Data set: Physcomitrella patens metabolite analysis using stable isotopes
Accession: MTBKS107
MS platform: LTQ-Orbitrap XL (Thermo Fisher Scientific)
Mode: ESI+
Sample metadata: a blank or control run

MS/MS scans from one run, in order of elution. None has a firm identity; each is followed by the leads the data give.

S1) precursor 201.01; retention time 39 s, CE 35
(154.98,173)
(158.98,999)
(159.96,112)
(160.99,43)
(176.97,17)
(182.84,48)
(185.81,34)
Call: Likely inorganic or metal-containing ion. Estimated probability 0.65.

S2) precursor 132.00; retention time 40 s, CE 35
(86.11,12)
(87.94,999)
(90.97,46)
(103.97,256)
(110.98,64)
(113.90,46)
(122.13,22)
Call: Likely inorganic or metal-containing ion. Estimated probability 0.65.

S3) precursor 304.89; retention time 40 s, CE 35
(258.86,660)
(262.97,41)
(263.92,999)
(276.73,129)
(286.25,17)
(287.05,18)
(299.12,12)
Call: Likely inorganic or metal-containing ion. Estimated probability 0.65.

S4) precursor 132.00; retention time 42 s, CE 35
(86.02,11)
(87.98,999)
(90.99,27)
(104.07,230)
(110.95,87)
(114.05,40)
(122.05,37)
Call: Likely inorganic or metal-containing ion. This scan alone may not settle the call. Estimated probability 0.78.

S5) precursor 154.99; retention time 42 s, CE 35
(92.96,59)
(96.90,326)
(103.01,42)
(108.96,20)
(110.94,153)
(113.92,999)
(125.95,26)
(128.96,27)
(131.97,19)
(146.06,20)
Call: Likely inorganic or metal-containing ion. Estimated probability 0.65.

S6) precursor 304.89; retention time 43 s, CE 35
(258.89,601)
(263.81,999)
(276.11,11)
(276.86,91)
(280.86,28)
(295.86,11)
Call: Likely inorganic or metal-containing ion. Estimated probability 0.65.

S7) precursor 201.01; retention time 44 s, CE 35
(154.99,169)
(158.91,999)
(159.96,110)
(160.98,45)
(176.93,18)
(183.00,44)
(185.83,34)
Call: Likely inorganic or metal-containing ion. Estimated probability 0.65.

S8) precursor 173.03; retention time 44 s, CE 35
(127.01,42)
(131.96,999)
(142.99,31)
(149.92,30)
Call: Likely inorganic or metal-containing ion. Estimated probability 0.65.

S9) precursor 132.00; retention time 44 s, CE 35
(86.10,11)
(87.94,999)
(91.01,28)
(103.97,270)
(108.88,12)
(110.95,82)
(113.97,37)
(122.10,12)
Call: Likely inorganic or metal-containing ion. This scan alone may not settle the call. Estimated probability 0.78.

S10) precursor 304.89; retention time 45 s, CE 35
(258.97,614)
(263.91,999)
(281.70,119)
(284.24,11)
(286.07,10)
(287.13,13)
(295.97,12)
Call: Likely inorganic or metal-containing ion. Estimated probability 0.65.

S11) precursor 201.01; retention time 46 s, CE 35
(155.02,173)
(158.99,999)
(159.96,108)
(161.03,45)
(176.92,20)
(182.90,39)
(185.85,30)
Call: Likely inorganic or metal-containing ion. This scan alone may not settle the call. Estimated probability 0.78.

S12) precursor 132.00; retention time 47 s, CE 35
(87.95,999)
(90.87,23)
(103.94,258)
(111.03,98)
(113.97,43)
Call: Likely inorganic or metal-containing ion. Estimated probability 0.80.

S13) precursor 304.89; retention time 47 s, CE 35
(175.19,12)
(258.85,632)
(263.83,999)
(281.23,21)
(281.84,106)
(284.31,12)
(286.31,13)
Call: Likely inorganic or metal-containing ion. Estimated probability 0.65.

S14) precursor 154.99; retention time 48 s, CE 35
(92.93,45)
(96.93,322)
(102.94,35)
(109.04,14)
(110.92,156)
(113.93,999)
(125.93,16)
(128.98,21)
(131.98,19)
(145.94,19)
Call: Likely inorganic or metal-containing ion. Estimated probability 0.80.

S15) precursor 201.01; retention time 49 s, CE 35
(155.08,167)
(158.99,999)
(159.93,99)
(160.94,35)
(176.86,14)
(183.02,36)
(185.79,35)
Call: Likely inorganic or metal-containing ion. Estimated probability 0.80.

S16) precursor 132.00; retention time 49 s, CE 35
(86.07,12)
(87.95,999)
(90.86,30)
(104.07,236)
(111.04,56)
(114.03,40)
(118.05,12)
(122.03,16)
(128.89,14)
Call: Likely inorganic or metal-containing ion. This scan alone may not settle the call. Estimated probability 0.78.

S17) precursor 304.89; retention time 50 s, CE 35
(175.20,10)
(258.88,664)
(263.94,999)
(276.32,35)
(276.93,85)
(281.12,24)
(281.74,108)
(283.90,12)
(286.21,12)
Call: Likely inorganic or metal-containing ion. Estimated probability 0.65.

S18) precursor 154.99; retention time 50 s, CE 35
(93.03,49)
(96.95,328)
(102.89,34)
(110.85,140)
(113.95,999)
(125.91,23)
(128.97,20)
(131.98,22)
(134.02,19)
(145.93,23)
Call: Likely inorganic or metal-containing ion. Estimated probability 0.65.

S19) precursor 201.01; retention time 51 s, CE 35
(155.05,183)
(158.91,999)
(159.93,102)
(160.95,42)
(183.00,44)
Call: Likely inorganic or metal-containing ion. Estimated probability 0.65.

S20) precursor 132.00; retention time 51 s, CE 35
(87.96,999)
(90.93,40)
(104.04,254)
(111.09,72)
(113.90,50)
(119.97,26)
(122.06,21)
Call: Likely inorganic or metal-containing ion. This scan alone may not settle the call. Estimated probability 0.78.

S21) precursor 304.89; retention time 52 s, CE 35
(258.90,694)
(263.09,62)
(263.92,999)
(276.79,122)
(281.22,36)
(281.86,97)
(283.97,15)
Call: Likely inorganic or metal-containing ion. This scan alone may not settle the call. Estimated probability 0.78.

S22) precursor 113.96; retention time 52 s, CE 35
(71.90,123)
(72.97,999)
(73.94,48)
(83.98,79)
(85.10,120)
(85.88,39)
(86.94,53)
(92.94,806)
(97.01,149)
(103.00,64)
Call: Likely inorganic or metal-containing ion. Estimated probability 0.65.

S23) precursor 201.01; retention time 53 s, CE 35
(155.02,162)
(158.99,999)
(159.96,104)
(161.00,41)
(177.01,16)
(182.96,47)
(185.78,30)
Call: Likely inorganic or metal-containing ion. This scan alone may not settle the call. Estimated probability 0.78.

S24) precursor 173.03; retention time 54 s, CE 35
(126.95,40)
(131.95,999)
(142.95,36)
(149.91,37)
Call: Likely inorganic or metal-containing ion. Estimated probability 0.65.

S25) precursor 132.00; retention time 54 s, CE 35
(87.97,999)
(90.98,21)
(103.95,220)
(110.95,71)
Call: Likely inorganic or metal-containing ion. Estimated probability 0.65.

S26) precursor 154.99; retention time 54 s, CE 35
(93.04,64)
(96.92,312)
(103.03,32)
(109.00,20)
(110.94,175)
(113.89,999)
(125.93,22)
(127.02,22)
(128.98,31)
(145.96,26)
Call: Likely inorganic or metal-containing ion. Estimated probability 0.65.

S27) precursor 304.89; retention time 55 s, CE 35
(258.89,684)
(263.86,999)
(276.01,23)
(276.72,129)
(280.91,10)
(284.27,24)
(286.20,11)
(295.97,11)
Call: Likely inorganic or metal-containing ion. Estimated probability 0.65.

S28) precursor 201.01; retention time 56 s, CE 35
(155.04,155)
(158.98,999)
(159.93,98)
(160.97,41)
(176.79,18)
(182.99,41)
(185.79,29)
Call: Likely inorganic or metal-containing ion. Estimated probability 0.80.

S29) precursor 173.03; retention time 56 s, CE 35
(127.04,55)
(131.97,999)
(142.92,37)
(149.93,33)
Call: Likely inorganic or metal-containing ion. Estimated probability 0.65.

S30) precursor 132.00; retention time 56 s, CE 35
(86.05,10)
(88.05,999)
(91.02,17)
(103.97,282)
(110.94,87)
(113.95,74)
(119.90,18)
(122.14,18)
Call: Likely inorganic or metal-containing ion. This scan alone may not settle the call. Estimated probability 0.78.

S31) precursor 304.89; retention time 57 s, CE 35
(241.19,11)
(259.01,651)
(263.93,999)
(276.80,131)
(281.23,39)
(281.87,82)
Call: Likely inorganic or metal-containing ion. This scan alone may not settle the call. Estimated probability 0.78.

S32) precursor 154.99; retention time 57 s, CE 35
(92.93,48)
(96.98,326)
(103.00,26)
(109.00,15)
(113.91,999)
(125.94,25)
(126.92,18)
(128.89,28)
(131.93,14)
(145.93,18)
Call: Likely inorganic or metal-containing ion. Estimated probability 0.65.

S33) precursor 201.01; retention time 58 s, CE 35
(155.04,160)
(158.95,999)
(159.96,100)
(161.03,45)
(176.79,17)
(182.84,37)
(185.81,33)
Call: Likely inorganic or metal-containing ion. This scan alone may not settle the call. Estimated probability 0.78.

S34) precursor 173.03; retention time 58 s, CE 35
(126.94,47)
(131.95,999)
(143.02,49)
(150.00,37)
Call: Likely inorganic or metal-containing ion. Estimated probability 0.65.
